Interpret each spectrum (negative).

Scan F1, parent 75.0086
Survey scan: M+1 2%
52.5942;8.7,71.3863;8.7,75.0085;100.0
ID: The ion is C2H3O3-. A better scan would help confirm this. RT = 7.5 min Energy setting: 35.

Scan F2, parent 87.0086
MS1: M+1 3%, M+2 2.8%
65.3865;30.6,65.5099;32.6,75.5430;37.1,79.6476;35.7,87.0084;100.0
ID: Tentative composition C3H3O3-. Possibly formed in the source. Some main peaks are unassigned, so the spectrum may be mixed. RT = 7.4 min Energy setting: 35.

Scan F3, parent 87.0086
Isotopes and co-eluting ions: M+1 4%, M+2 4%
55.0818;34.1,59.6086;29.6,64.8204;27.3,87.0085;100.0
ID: Tentative composition C3H3O3-. A better scan would help confirm this. RT = 7.5 min Energy setting: 35.

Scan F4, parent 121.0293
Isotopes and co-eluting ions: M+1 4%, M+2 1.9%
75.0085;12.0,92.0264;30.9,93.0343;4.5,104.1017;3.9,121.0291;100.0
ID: [M-H]- of C7H6O2; a weak lead is 4-hydroxybenzaldehyde, O=Cc1ccc(O)cc1 or something close to it. RT = 7.7 min Energy setting: 35.
Structure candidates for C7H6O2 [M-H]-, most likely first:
  4-hydroxybenzaldehyde, O=Cc1ccc(O)cc1, p=25%
  3-Hydroxybenzaldehyde, O=Cc1cccc(O)c1, p=18%
  3-(hydroxymethylidene)cyclopenta-1,4-diene-1-carbaldehyde, O=CC1=CC(=CO)C=C1, p=4%
  not listed, p=53%
Peak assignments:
  121.0291: precursor
  93.0343: C6H5O- loss of CO
  92.0264: C6H4O-•

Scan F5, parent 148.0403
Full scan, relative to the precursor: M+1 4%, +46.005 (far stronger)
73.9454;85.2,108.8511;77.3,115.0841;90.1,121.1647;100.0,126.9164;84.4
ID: Tentative composition C8H6NO2-. Some main peaks are unassigned, so the spectrum may be mixed. RT = 7.5 min Energy setting: 35.

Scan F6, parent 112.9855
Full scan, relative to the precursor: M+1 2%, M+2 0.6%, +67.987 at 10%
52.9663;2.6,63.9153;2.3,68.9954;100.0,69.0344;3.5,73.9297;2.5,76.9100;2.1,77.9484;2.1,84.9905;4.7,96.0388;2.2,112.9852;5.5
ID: [M-H]- of C2HF3O2, probably Trifluoroacetic acid, O=C(O)C(F)(F)F. RT = 7.5 min Energy setting: 35.
Structure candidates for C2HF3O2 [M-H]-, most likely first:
  Trifluoroacetic acid, O=C(O)C(F)(F)F, p=81%
  not listed, p=19%
Peak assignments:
  112.9852: precursor
  84.9905: CF3O- loss of CO
  68.9954: CF3- loss of CO2

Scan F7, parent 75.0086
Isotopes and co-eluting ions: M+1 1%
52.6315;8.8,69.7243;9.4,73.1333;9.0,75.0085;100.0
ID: The ion is C2H3O3-. A better scan would help confirm this. RT = 7.6 min Energy setting: 35.

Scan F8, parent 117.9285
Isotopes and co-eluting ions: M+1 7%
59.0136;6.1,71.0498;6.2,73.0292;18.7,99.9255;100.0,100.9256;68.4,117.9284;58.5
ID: Reads as inorganic or metal-containing ion. RT = 7.4 min Energy setting: 35.

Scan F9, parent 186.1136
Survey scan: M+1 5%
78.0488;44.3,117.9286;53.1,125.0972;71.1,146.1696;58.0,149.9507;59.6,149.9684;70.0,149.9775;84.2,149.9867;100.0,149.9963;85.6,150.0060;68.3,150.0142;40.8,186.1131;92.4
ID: The ion is C9H16NO3-. A better scan would help confirm this. Some main peaks are unassigned, so the spectrum may be mixed. RT = 7.6 min Energy setting: 35.

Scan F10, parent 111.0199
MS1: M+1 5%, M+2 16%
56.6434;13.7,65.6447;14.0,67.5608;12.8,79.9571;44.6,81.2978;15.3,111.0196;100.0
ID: Tentative composition C4H3N2O2-. A better scan would help confirm this. RT = 7.7 min Energy setting: 35.

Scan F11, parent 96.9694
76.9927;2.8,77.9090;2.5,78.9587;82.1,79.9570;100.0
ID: Reads as inorganic or metal-containing ion. The spectrum may be mixed. RT = 7.7 min Energy setting: 35.

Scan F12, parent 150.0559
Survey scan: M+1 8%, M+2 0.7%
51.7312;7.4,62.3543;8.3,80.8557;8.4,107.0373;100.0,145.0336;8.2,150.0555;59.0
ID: Likely formula C8H9NO2 ([M-H]-, ion C8H8NO2-). A better scan would help confirm this. RT = 7.7 min Energy setting: 35.
Structure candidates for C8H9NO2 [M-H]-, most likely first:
  Acetaminophen, CC(=O)Nc1ccc(O)cc1, p=43%
  not listed, p=57%
Peak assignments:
  150.0555: precursor
  107.0373: C6H5NO-•

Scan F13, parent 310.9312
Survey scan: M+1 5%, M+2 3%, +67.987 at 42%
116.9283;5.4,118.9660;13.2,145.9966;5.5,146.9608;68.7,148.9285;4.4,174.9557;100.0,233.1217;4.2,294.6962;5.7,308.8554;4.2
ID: Reads as inorganic or metal-containing ion. RT = 7.6 min Energy setting: 35.

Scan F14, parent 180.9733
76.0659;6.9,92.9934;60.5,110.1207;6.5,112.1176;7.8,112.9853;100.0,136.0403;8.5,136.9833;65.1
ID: Reads as inorganic or metal-containing ion. The spectrum may be mixed. RT = 7.6 min Energy setting: 35.

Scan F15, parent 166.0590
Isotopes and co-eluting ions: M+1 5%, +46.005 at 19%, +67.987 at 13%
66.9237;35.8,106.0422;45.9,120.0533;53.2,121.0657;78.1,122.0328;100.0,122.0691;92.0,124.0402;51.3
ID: Tentative composition C9H9O3-. The selected precursor is its M+1 isotope peak. RT = 7.5 min Energy setting: 35.

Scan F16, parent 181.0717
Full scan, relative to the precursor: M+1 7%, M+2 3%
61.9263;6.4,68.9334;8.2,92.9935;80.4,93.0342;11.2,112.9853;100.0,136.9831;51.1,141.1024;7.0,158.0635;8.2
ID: Tentative composition C6H13O6-. Some main peaks are unassigned, so the spectrum may be mixed. RT = 7.6 min Energy setting: 35.

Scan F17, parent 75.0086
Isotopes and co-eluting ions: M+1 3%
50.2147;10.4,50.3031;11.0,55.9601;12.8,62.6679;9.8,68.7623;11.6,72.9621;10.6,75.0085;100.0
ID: The ion is C2H3O3-. A better scan would help confirm this. RT = 7.5 min Energy setting: 35.

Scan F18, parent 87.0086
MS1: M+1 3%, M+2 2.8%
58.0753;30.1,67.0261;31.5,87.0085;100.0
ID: Tentative composition C3H3O3-. A better scan would help confirm this. RT = 7.7 min Energy setting: 35.

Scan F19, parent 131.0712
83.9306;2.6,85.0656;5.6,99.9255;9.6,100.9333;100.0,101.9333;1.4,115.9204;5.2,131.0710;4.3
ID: Reads as inorganic or metal-containing ion. The spectrum may be mixed. RT = 7.4 min Energy setting: 35.

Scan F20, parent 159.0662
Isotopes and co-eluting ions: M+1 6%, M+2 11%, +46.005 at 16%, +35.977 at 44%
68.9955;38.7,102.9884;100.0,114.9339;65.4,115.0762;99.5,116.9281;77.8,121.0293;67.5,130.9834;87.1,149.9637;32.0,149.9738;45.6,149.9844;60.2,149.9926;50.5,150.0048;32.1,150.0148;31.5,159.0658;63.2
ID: Tentative composition C7H11O4-. Some main peaks are unassigned, so the spectrum may be mixed. RT = 7.4 min Energy setting: 35.

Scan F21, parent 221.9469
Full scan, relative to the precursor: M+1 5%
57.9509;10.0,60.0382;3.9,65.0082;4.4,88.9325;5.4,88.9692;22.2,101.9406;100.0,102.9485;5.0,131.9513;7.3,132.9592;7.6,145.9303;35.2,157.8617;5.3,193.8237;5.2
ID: Reads as inorganic or metal-containing ion. RT = 7.8 min Energy setting: 35.

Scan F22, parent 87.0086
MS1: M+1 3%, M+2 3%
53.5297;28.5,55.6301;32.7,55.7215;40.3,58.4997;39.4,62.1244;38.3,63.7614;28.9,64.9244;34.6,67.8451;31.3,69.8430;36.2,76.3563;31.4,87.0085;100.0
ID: Tentative composition C3H3O3-. A better scan would help confirm this. Some main peaks are unassigned, so the spectrum may be mixed. RT = 7.6 min Energy setting: 35.

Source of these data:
Species: Homo sapiens
Acquired on: Thermo Fusion Tribrid Orbitrap
Preparation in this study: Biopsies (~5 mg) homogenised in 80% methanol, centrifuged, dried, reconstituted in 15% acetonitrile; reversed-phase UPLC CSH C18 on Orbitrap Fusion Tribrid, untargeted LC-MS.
This injection: material: colon biopsy; treatment: before FMT-AID; clinical group: ulcerative colitis; chromatography: Reversed phase; ACQUITY UPLC CSH C18 (100 x 1 mm, 1.7 um); sample source: Biopsy
Title: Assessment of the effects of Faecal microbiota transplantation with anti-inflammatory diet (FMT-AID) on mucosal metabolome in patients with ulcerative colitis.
